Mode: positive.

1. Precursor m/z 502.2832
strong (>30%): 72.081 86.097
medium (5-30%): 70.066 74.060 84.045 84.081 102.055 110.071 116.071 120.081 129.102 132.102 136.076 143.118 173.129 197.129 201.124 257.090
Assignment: Ion formula probably C22H40N5O8+. Estimated probability 0.68. RT 145 s.
Peak assignments: 201.124 = C9H17N2O3+; 197.129 = C10H17N2O2+; 173.129 = C8H17N2O2+; 143.118 = C7H15N2O+; 136.076 = C8H10NO+; 132.102 = C6H14NO2+; 116.071 = C5H10NO2+; 110.071 = C5H8N3+; 102.055 = C4H8NO2+; 86.097 = C5H12N+; 84.081 = C5H10N+; 84.045 = C4H6NO+; 74.060 = C3H8NO+; 72.081 = C4H10N+; 70.066 = C4H8N+

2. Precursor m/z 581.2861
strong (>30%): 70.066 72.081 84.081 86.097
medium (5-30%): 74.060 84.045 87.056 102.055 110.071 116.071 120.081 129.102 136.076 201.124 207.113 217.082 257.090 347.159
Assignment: Low-mass fragments fit 116.071 C5H10NO2+, 102.055 C4H8NO2+, 87.056 C3H7N2O+, 86.097 C5H12N+, 84.081 C5H10N+, 84.045 C4H6NO+, 74.060 C3H8NO+, 72.081 C4H10N+, 70.066 C4H8N+. Possible markers: 86.097 (leucine or isoleucine immonium), 84.081 (lysine or pipecolate immonium), 84.045 (glutamate or glutamine fragment). RT 145 s.

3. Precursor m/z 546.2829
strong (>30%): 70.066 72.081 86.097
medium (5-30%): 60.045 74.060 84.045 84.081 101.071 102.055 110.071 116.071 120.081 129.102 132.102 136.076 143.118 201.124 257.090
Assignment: Low-mass fragments fit 116.071 C5H10NO2+, 102.055 C4H8NO2+, 101.071 C4H9N2O+, 86.097 C5H12N+, 84.081 C5H10N+, 84.045 C4H6NO+, 74.060 C3H8NO+, 72.081 C4H10N+, 70.066 C4H8N+, 60.045 C2H6NO+. Possible markers: 86.097 (leucine or isoleucine immonium), 84.081 (lysine or pipecolate immonium), 70.066 (proline immonium). RT 146 s.

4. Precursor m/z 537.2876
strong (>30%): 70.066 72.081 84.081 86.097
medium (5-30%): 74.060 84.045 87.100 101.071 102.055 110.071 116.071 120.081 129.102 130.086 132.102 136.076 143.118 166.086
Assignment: Ion formula probably C26H41N4O8+. Estimated probability 0.79. RT 146 s.
Peak assignments: 166.086 = C9H12NO2+; 143.118 = C7H15N2O+; 136.076 = C8H10NO+; 132.102 = C6H14NO2+; 116.071 = C5H10NO2+; 110.071 = C5H8N3+; 102.055 = C4H8NO2+; 101.071 = C4H9N2O+; 86.097 = C5H12N+; 84.081 = C5H10N+; 84.045 = C4H6NO+; 74.060 = C3H8NO+; 72.081 = C4H10N+; 70.066 = C4H8N+

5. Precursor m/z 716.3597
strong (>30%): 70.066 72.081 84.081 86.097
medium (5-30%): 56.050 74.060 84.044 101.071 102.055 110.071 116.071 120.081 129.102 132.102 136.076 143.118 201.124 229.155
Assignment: Low-mass fragments fit 116.071 C5H10NO2+, 102.055 C4H8NO2+, 101.071 C4H9N2O+, 86.097 C5H12N+, 84.081 C5H10N+, 84.044 C4H6NO+, 74.060 C3H8NO+, 72.081 C4H10N+, 70.066 C4H8N+, 56.050 C3H6N+. Possible markers: 86.097 (leucine or isoleucine immonium), 84.081 (lysine or pipecolate immonium), 84.044 (glutamate or glutamine fragment). RT 149 s.

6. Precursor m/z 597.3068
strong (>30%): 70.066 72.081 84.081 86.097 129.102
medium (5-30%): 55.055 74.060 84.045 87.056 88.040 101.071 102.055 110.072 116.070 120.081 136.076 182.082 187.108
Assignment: Low-mass fragments fit 116.070 C5H10NO2+, 102.055 C4H8NO2+, 101.071 C4H9N2O+, 88.040 C3H6NO2+, 87.056 C3H7N2O+, 86.097 C5H12N+, 84.081 C5H10N+, 84.045 C4H6NO+, 74.060 C3H8NO+, 72.081 C4H10N+, 70.066 C4H8N+, 55.055 C4H7+. Possible markers: 86.097 (leucine or isoleucine immonium), 84.081 (lysine or pipecolate immonium), 70.066 (proline immonium). RT 149 s.

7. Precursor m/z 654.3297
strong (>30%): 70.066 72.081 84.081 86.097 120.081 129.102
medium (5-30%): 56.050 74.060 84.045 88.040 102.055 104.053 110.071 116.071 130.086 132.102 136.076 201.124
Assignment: Low-mass fragments fit 116.071 C5H10NO2+, 102.055 C4H8NO2+, 88.040 C3H6NO2+, 86.097 C5H12N+, 84.081 C5H10N+, 84.045 C4H6NO+, 74.060 C3H8NO+, 72.081 C4H10N+, 70.066 C4H8N+, 56.050 C3H6N+. Possible markers: 86.097 (leucine or isoleucine immonium), 84.081 (lysine or pipecolate immonium), 84.045 (glutamate or glutamine fragment). RT 149 s.

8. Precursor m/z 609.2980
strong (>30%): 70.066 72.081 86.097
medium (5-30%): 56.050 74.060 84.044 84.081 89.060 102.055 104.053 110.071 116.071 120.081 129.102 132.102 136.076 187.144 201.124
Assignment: Low-mass fragments fit 116.071 C5H10NO2+, 102.055 C4H8NO2+, 89.060 C4H9O2+, 86.097 C5H12N+, 84.081 C5H10N+, 84.044 C4H6NO+, 74.060 C3H8NO+, 72.081 C4H10N+, 70.066 C4H8N+, 56.050 C3H6N+. Possible markers: 86.097 (leucine or isoleucine immonium), 84.081 (lysine or pipecolate immonium), 84.044 (glutamate or glutamine fragment). RT 150 s.

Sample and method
Species: Mus musculus
Mass spectrometer: QExactive
Study design: Male DBA/2J mice were treated chronically with paroxetine, an SSRI antidepressant, or vehicle for two weeks. Fecal pellets were collected after 1 and 2 weeks to test how the drug changes the fecal metabolome, especially bile acids.
Strain: DBA/2J
Time: 2 weeks
Material: feces
Data set: Mouse Paroxetine administration
